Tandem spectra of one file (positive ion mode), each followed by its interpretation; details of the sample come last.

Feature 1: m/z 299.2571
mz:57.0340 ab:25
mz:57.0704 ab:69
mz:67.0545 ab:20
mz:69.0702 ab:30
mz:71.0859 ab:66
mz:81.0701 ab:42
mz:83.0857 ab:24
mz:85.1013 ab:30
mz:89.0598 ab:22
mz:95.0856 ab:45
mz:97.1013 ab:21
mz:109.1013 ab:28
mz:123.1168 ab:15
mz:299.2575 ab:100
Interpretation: Likely the lipid MG 15:0 (C18H36O4, [M+H-H2O]+). Confidence 0.80. RT = 375 s.
Peak assignments: m/z 299.2575 precursor | m/z 123.1168 C9H15+ | m/z 109.1013 C8H13+ | m/z 97.1013 C7H13+ | m/z 95.0856 C7H11+ | m/z 85.1013 C6H13+ | m/z 83.0857 C6H11+ | m/z 81.0701 C6H9+ | m/z 71.0859 C5H11+ | m/z 69.0702 C5H9+ | m/z 67.0545 C5H7+ | m/z 57.0704 C4H9+ | m/z 57.0340 C3H5O+

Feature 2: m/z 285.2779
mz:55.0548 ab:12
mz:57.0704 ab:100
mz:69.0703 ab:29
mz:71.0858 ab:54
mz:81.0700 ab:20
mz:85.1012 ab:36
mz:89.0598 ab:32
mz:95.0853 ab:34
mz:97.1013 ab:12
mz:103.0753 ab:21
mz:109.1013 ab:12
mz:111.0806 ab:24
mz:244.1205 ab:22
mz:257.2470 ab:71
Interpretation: Tentatively the lipid FA 16:0 ethyl ester (C18H36O2, [M+H]+). Confidence 0.63. RT = 376 s.
Peak assignments: m/z 257.2470 C16H33O2+ (C2H4 lost) | m/z 111.0806 C7H11O+ | m/z 109.1013 C8H13+ | m/z 103.0753 C5H11O2+ | m/z 97.1013 C7H13+ | m/z 95.0853 C7H11+ | m/z 85.1012 C6H13+ | m/z 81.0700 C6H9+ | m/z 71.0858 C5H11+ | m/z 69.0703 C5H9+ | m/z 57.0704 C4H9+ | m/z 55.0548 C4H7+

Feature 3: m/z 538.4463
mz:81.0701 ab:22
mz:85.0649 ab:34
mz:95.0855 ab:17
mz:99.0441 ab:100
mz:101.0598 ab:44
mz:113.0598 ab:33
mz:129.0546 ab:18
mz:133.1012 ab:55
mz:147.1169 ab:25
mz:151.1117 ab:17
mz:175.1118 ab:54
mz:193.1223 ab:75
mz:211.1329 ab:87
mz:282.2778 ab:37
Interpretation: Tentative composition C32H60NO5+. A better scan would help confirm this. Confidence 0.84. RT = 376 s.
Peak assignments: m/z 282.2778 C18H36NO+ | m/z 211.1329 C12H19O3+ | m/z 193.1223 C12H17O2+ | m/z 175.1118 C12H15O+ | m/z 151.1117 C10H15O+ | m/z 147.1169 C11H15+ | m/z 129.0546 C6H9O3+ | m/z 113.0598 C6H9O2+ | m/z 101.0598 C5H9O2+ | m/z 99.0441 C5H7O2+ | m/z 95.0855 C7H11+ | m/z 85.0649 C5H9O+ | m/z 81.0701 C6H9+

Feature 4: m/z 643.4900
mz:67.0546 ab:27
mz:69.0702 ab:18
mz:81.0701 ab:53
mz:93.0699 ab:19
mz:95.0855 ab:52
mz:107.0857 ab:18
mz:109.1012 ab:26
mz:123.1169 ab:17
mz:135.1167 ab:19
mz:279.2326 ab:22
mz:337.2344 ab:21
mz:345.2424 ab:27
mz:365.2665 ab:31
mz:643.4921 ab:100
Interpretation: C38H68NaO6+; most likely C38H68O6 as [M+Na]+. No structure assigned. Another ion of the same compound would help confirm this. Confidence 0.72. RT = 376 s.
Peak assignments: m/z 643.4921 precursor | m/z 337.2344 C18H34NaO4+ | m/z 279.2326 C18H31O2+ | m/z 123.1169 C9H15+ | m/z 109.1012 C8H13+ | m/z 107.0857 C8H11+ | m/z 95.0855 C7H11+ | m/z 93.0699 C7H9+ | m/z 81.0701 C6H9+ | m/z 69.0702 C5H9+ | m/z 67.0546 C5H7+

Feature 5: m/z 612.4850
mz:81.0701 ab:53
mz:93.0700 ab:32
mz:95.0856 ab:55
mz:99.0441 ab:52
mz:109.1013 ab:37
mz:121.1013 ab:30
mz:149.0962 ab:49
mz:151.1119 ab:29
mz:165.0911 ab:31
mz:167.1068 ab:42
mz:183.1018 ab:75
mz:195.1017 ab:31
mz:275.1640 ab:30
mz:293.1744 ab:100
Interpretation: Tentative composition C35H66NO7+. Confidence 0.58. RT = 377 s.
Peak assignments: m/z 293.1744 C17H25O4+ | m/z 275.1640 C17H23O3+ | m/z 195.1017 C11H15O3+ | m/z 183.1018 C10H15O3+ | m/z 167.1068 C10H15O2+ | m/z 165.0911 C10H13O2+ | m/z 151.1119 C10H15O+ | m/z 149.0962 C10H13O+ | m/z 109.1013 C8H13+ | m/z 99.0441 C5H7O2+ | m/z 95.0856 C7H11+ | m/z 93.0700 C7H9+ | m/z 81.0701 C6H9+

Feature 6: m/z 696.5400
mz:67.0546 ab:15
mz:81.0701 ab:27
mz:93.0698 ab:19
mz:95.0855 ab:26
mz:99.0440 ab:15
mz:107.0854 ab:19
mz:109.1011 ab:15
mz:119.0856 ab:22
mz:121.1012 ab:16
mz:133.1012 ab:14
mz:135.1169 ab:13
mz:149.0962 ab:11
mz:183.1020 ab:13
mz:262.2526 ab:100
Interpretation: Likely the lipid HexCer 32:0;O2 (C38H75NO8, [M+Na]+). Another ion of the same compound would help confirm this. Confidence 0.79. RT = 377 s.
Peak assignments: m/z 262.2526 C18H32N+ | m/z 183.1020 C10H15O3+ | m/z 149.0962 C10H13O+ | m/z 119.0856 C9H11+ | m/z 109.1011 C8H13+ | m/z 107.0854 C8H11+ | m/z 99.0440 C5H7O2+ | m/z 95.0855 C7H11+ | m/z 93.0698 C7H9+ | m/z 81.0701 C6H9+ | m/z 67.0546 C5H7+

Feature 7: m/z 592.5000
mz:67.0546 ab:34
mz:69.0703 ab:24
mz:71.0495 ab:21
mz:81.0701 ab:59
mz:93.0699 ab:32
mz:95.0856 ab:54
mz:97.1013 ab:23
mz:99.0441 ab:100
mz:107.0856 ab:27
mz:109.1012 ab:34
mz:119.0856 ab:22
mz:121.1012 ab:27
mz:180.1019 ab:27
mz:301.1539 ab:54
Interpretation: Fragments with one fitting formula: 119.0856 C9H11+, 109.1012 C8H13+, 107.0856 C8H11+, 97.1013 C7H13+, 95.0856 C7H11+, 93.0699 C7H9+, 81.0701 C6H9+, 71.0495 C4H7O+, 69.0703 C5H9+, 67.0546 C5H7+. RT = 379 s

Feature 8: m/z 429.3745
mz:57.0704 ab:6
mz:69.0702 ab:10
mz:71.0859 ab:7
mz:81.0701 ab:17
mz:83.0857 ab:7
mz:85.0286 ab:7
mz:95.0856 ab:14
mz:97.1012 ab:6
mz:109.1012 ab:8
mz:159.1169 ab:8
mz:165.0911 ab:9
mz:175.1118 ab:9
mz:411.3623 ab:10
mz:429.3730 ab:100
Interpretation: Tentatively CCC(CCC(C)C1CCC2C3C(=O)C=C4CC(O)CCC4(C)C3CCC12C)C(C)C or a related isomer (C29H48O2, [M+H]+). Confidence 0.51. RT = 379 s.
Peak assignments: m/z 429.3730 precursor | m/z 411.3623 C29H47O+ (H2O lost) | m/z 175.1118 C12H15O+ | m/z 165.0911 C10H13O2+ | m/z 159.1169 C12H15+ | m/z 109.1012 C8H13+ | m/z 97.1012 C7H13+ | m/z 95.0856 C7H11+ | m/z 85.0286 C4H5O2+ | m/z 83.0857 C6H11+ | m/z 81.0701 C6H9+ | m/z 71.0859 C5H11+ | m/z 69.0702 C5H9+ | m/z 57.0704 C4H9+
Possible structures for C29H48O2 [M+H]+ (probability): CCC(CCC(C)C1CCC2C3C(=O)C=C4CC(O)CCC4(C)C3CCC12C)C(C)C 0.40 | Stigmastane-3,6-dione, CCC(CCC(C)C1CCC2C3CC(=O)C4CC(=O)CCC4(C)C3CCC12C)C(C)C 0.08 | CCC(CCC(C)C1CCC2C3C(C=O)=C4CC(O)CCC4(C)C3CCC12C)C(C)C 0.04 | CCC(CCC(C)C1CCC2C3C(=O)C(=O)C4CCCCC4(C)C3CCC12C)C(C)C 0.03 | other 0.45

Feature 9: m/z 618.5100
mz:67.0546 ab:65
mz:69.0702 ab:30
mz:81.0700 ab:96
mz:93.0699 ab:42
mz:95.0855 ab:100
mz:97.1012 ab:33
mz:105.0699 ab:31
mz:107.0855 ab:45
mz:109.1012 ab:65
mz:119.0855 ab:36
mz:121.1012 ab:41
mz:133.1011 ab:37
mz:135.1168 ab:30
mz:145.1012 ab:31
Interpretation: Tentative composition C38H68NO5+. Confidence 0.56. RT = 379 s.
Peak assignments: m/z 145.1012 C11H13+ | m/z 119.0855 C9H11+ | m/z 109.1012 C8H13+ | m/z 107.0855 C8H11+ | m/z 105.0699 C8H9+ | m/z 97.1012 C7H13+ | m/z 95.0855 C7H11+ | m/z 93.0699 C7H9+ | m/z 81.0700 C6H9+ | m/z 69.0702 C5H9+ | m/z 67.0546 C5H7+

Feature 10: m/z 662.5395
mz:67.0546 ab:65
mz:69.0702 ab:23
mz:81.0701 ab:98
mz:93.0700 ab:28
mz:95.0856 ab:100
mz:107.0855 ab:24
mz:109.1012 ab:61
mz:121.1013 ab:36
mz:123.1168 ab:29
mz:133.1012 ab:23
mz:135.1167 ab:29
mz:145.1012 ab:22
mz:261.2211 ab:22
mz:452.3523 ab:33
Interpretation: Fragments with one fitting formula: 145.1012 C11H13+, 123.1168 C9H15+, 109.1012 C8H13+, 107.0855 C8H11+, 95.0856 C7H11+, 93.0700 C7H9+, 81.0701 C6H9+, 69.0702 C5H9+, 67.0546 C5H7+. Tentative formulas, best first: C40H72NO6+ (score 0.16, explains 100%). RT = 379 s

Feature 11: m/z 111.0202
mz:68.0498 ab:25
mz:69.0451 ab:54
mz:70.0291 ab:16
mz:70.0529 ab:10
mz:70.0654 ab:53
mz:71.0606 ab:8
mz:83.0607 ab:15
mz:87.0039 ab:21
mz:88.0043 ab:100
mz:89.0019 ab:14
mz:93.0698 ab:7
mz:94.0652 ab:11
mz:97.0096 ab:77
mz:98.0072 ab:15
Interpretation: No annotation. RT = 380 s

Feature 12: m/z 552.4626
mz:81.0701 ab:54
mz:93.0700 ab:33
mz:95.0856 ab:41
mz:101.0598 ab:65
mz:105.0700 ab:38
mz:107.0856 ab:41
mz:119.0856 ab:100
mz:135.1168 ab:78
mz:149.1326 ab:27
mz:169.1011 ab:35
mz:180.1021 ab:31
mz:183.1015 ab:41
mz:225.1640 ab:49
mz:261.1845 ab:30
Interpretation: Tentative formulas, best first: C33H62NO5+ (score 0.77, explains 100%). If right, neutral C33H58O5, [M+NH4]+. Assuming C33H62NO5+: fragment formulas: 261.1845 C17H25O2+, 225.1640 C17H21+, 183.1015 C10H15O3+, 180.1021 C10H14NO2+, 169.1011 C13H13+, 149.1326 C11H17+, 119.0856 C9H11+, 107.0856 C8H11+, 105.0700 C8H9+, 101.0598 C5H9O2+, 95.0856 C7H11+, 93.0700 C7H9+, 81.0701 C6H9+. RT = 380 s

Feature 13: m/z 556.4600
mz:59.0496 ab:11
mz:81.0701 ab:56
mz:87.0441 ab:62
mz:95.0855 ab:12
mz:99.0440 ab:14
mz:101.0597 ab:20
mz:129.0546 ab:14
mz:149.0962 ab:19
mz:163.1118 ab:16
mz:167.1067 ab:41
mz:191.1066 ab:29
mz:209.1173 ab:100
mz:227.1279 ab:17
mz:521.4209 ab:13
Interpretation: C32H62NO6+; most likely C32H58O6 as [M+NH4]+. No structure assigned. Confidence 0.85. RT = 380 s.
Peak assignments: m/z 521.4209 C32H57O5+ (H2O + NH3 lost) | m/z 227.1279 C12H19O4+ | m/z 209.1173 C12H17O3+ | m/z 191.1066 C12H15O2+ | m/z 167.1067 C10H15O2+ | m/z 163.1118 C11H15O+ | m/z 149.0962 C10H13O+ | m/z 129.0546 C6H9O3+ | m/z 101.0597 C5H9O2+ | m/z 99.0440 C5H7O2+ | m/z 95.0855 C7H11+ | m/z 87.0441 C4H7O2+ | m/z 81.0701 C6H9+ | m/z 59.0496 C3H7O+

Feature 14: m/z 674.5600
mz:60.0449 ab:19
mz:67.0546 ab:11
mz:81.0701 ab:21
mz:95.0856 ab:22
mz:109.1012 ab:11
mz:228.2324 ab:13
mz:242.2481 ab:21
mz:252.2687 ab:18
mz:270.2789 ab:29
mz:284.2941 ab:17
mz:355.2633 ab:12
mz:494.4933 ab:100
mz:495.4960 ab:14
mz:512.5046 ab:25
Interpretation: C38H76NO8+; most likely C38H75NO8 as [M+H]+. No structure assigned. Confidence 0.96. RT = 381 s.
Peak assignments: m/z 512.5046 C32H66NO3+ | m/z 494.4933 C32H64NO2+ | m/z 355.2633 C24H35O2+ | m/z 284.2941 C18H38NO+ | m/z 270.2789 C17H36NO+ | m/z 252.2687 C17H34N+ | m/z 242.2481 C15H32NO+ | m/z 228.2324 C14H30NO+ | m/z 109.1012 C8H13+ | m/z 95.0856 C7H11+ | m/z 81.0701 C6H9+ | m/z 67.0546 C5H7+ | m/z 60.0449 C2H6NO+

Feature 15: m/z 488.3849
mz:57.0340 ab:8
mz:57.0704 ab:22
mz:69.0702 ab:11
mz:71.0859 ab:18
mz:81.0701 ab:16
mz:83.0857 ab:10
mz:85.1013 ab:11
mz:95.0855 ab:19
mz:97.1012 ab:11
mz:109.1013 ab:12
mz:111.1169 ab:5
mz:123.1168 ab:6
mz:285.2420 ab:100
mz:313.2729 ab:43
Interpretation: Fragments with one fitting formula: 123.1168 C9H15+, 111.1169 C8H15+, 109.1013 C8H13+, 97.1012 C7H13+, 95.0855 C7H11+, 85.1013 C6H13+, 83.0857 C6H11+, 81.0701 C6H9+, 71.0859 C5H11+, 69.0702 C5H9+, 57.0704 C4H9+, 57.0340 C3H5O+. Tentative formulas, best first: C29H50N3O3+ (score 0.34, explains 97%). RT = 381 s

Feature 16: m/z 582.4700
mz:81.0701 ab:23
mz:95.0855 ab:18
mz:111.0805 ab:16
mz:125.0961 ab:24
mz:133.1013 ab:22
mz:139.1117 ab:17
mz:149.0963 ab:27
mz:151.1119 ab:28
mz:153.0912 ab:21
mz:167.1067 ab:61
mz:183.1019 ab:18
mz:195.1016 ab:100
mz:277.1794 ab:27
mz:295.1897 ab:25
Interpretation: Fragments with one fitting formula: 95.0855 C7H11+, 81.0701 C6H9+. Tentative formulas, best first: C34H64NO6+ (score 0.34, explains 100%). RT = 381 s

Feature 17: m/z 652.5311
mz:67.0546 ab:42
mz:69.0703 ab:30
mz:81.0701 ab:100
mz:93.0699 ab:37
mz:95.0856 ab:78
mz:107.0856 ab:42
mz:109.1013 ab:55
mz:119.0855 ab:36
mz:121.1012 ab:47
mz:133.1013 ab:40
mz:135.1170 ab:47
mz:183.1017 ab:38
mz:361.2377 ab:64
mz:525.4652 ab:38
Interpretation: Tentative composition C42H70NO4+. Confidence 0.55. RT = 383 s.
Peak assignments: m/z 525.4652 C36H61O2+ | m/z 361.2377 C22H33O4+ | m/z 183.1017 C10H15O3+ | m/z 119.0855 C9H11+ | m/z 109.1013 C8H13+ | m/z 107.0856 C8H11+ | m/z 95.0856 C7H11+ | m/z 93.0699 C7H9+ | m/z 81.0701 C6H9+ | m/z 69.0703 C5H9+ | m/z 67.0546 C5H7+

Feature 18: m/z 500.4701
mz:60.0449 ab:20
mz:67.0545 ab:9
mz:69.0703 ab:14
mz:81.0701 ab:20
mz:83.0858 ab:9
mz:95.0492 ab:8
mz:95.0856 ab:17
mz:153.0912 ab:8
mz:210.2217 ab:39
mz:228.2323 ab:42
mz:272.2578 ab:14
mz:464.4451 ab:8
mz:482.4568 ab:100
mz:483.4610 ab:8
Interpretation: Likely the lipid Cer 30:0;O3 (C30H61NO4, [M+H]+). Confidence 0.74. RT = 383 s.
Peak assignments: m/z 482.4568 C30H60NO3+ (H2O lost) | m/z 464.4451 C30H58NO2+ (2 H2O lost) | m/z 272.2578 C16H34NO2+ | m/z 228.2323 C14H30NO+ | m/z 210.2217 C14H28N+ | m/z 153.0912 C9H13O2+ | m/z 95.0856 C7H11+ | m/z 95.0492 C6H7O+ | m/z 83.0858 C6H11+ | m/z 81.0701 C6H9+ | m/z 69.0703 C5H9+ | m/z 67.0545 C5H7+ | m/z 60.0449 C2H6NO+

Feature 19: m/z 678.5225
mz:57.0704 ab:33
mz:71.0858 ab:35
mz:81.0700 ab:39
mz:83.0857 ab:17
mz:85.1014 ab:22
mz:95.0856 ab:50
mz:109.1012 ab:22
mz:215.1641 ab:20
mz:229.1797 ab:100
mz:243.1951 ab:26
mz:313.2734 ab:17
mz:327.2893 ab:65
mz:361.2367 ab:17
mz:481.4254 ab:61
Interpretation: Fragments with one fitting formula: 109.1012 C8H13+, 95.0856 C7H11+, 85.1014 C6H13+, 83.0857 C6H11+, 81.0700 C6H9+, 71.0858 C5H11+, 57.0704 C4H9+. Tentative formulas, best first: C40H73NO5P+ (score 0.24, explains 100%). RT = 384 s

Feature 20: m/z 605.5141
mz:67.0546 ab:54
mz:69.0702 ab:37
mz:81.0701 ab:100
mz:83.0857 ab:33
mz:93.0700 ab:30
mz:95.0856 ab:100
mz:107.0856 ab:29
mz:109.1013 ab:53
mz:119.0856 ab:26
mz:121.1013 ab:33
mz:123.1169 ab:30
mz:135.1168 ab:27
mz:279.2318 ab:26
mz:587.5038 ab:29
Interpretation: Tentative composition C36H70NaO5+. RT = 384 s.
Peak assignments: m/z 587.5038 C36H68NaO4+ (H2O lost) | m/z 279.2318 C18H31O2+ | m/z 123.1169 C9H15+ | m/z 119.0856 C9H11+ | m/z 109.1013 C8H13+ | m/z 107.0856 C8H11+ | m/z 95.0856 C7H11+ | m/z 93.0700 C7H9+ | m/z 83.0857 C6H11+ | m/z 81.0701 C6H9+ | m/z 69.0702 C5H9+ | m/z 67.0546 C5H7+

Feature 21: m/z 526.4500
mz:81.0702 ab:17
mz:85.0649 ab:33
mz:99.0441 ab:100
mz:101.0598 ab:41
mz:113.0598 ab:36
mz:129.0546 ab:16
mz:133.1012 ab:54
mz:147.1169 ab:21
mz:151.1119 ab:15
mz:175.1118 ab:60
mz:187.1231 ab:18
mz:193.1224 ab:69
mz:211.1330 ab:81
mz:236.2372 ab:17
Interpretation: Fragments with one fitting formula: 147.1169 C11H15+, 81.0702 C6H9+. RT = 385 s

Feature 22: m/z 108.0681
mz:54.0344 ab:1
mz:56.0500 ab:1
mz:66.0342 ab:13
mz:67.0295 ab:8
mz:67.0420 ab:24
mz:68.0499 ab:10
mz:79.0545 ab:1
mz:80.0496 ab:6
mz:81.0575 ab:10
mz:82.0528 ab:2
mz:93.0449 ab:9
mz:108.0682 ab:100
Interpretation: Neutral losses: HCN to 81.0575. Fragments with one fitting formula: 93.0449 C5H5N2+, 80.0496 C5H6N+, 68.0499 C4H6N+, 67.0295 C3H3N2+, 66.0342 C4H4N+. RT = 385 s

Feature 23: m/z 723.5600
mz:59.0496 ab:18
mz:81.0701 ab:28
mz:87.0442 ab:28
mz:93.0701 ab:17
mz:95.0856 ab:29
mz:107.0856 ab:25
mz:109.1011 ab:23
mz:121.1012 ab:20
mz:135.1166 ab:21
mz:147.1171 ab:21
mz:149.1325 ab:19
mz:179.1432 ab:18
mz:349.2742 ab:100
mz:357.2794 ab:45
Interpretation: Fragments with one fitting formula: 149.1325 C11H17+, 147.1171 C11H15+, 109.1011 C8H13+, 107.0856 C8H11+, 95.0856 C7H11+, 93.0701 C7H9+, 87.0442 C4H7O2+, 81.0701 C6H9+, 59.0496 C3H7O+. Tentative formulas, best first: C39H79O11+ (score 0.23, explains 100%); C46H75O6+ (score 0.09, explains 100%). RT = 385 s

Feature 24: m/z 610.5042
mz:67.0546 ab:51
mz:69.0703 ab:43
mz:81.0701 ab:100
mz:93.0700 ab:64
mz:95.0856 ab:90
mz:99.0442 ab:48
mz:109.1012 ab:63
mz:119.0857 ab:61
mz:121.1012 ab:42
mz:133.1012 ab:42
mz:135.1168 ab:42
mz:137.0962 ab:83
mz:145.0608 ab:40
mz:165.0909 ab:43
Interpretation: C36H68NO6+; most likely C36H64O6 as [M+NH4]+. No structure assigned. Confidence 0.82. RT = 386 s.
Peak assignments: m/z 165.0909 C10H13O2+ | m/z 137.0962 C9H13O+ | m/z 119.0857 C9H11+ | m/z 109.1012 C8H13+ | m/z 99.0442 C5H7O2+ | m/z 95.0856 C7H11+ | m/z 93.0700 C7H9+ | m/z 81.0701 C6H9+ | m/z 69.0703 C5H9+ | m/z 67.0546 C5H7+

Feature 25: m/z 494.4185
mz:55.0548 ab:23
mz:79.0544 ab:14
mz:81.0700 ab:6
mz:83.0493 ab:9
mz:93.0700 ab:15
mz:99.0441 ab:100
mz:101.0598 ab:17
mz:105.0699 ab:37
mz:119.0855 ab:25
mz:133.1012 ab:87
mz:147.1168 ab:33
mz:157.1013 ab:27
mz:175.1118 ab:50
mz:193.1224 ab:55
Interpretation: C30H56NO4+; most likely C30H52O4 as [M+NH4]+. No structure assigned. Confidence 0.81. RT = 387 s.
Peak assignments: m/z 193.1224 C12H17O2+ | m/z 175.1118 C12H15O+ | m/z 157.1013 C12H13+ | m/z 147.1168 C11H15+ | m/z 119.0855 C9H11+ | m/z 105.0699 C8H9+ | m/z 101.0598 C5H9O2+ | m/z 99.0441 C5H7O2+ | m/z 93.0700 C7H9+ | m/z 83.0493 C5H7O+ | m/z 81.0700 C6H9+ | m/z 79.0544 C6H7+ | m/z 55.0548 C4H7+

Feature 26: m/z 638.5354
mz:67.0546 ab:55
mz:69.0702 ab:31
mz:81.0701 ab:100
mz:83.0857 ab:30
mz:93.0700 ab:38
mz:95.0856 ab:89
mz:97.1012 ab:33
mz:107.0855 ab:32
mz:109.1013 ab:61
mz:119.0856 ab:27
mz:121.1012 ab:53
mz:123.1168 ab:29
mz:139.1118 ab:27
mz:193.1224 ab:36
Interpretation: C38H72NO6+; most likely C38H68O6 as [M+NH4]+. No structure assigned. Confidence 0.77. RT = 388 s.
Peak assignments: m/z 193.1224 C12H17O2+ | m/z 139.1118 C9H15O+ | m/z 123.1168 C9H15+ | m/z 119.0856 C9H11+ | m/z 109.1013 C8H13+ | m/z 107.0855 C8H11+ | m/z 97.1012 C7H13+ | m/z 95.0856 C7H11+ | m/z 93.0700 C7H9+ | m/z 83.0857 C6H11+ | m/z 81.0701 C6H9+ | m/z 69.0702 C5H9+ | m/z 67.0546 C5H7+

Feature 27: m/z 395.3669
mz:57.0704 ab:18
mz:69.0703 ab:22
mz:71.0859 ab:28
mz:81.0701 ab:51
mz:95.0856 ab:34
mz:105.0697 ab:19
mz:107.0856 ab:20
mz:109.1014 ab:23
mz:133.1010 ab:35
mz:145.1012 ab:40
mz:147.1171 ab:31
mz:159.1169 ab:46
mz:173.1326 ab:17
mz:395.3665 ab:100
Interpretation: C29H47+; most likely C29H50O2 as [M+H-2H2O]+. No structure assigned. Confidence 0.86. RT = 389 s.
Peak assignments: m/z 395.3665 precursor | m/z 173.1326 C13H17+ | m/z 159.1169 C12H15+ | m/z 147.1171 C11H15+ | m/z 145.1012 C11H13+ | m/z 109.1014 C8H13+ | m/z 107.0856 C8H11+ | m/z 105.0697 C8H9+ | m/z 95.0856 C7H11+ | m/z 81.0701 C6H9+ | m/z 71.0859 C5H11+ | m/z 69.0703 C5H9+ | m/z 57.0704 C4H9+

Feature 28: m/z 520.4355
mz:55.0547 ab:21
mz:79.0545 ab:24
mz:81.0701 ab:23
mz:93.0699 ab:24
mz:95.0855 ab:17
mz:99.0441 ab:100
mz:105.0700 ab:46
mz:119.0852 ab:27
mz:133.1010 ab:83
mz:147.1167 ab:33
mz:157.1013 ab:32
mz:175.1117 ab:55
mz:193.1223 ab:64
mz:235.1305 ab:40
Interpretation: Tentative composition C32H58NO4+. Another ion of the same compound would help confirm this. Confidence 0.83. RT = 389 s.
Peak assignments: m/z 193.1223 C12H17O2+ | m/z 175.1117 C12H15O+ | m/z 157.1013 C12H13+ | m/z 147.1167 C11H15+ | m/z 119.0852 C9H11+ | m/z 105.0700 C8H9+ | m/z 99.0441 C5H7O2+ | m/z 95.0855 C7H11+ | m/z 93.0699 C7H9+ | m/z 81.0701 C6H9+ | m/z 79.0545 C6H7+ | m/z 55.0547 C4H7+

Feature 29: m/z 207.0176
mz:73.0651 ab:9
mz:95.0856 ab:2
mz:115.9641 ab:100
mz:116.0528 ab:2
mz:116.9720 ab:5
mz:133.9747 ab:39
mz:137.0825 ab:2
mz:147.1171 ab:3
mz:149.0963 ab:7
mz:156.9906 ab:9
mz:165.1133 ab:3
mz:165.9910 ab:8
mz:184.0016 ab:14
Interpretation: Reads as inorganic or metal-containing ion. A better scan would help confirm this. Confidence 0.78. RT = 389 s

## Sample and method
Species: Homo sapiens
Instrument: Q Exactive
Preparation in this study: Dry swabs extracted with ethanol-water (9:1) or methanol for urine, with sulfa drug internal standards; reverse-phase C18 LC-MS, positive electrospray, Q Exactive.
Run details: method: C18 positive ESI, Q Exactive; extract: ethanol-water (9:1); clinical group: healthy; material: feces
Project: Amerindians UrbanizationGradient
Tags: feces, urine, skin, urban
Accession: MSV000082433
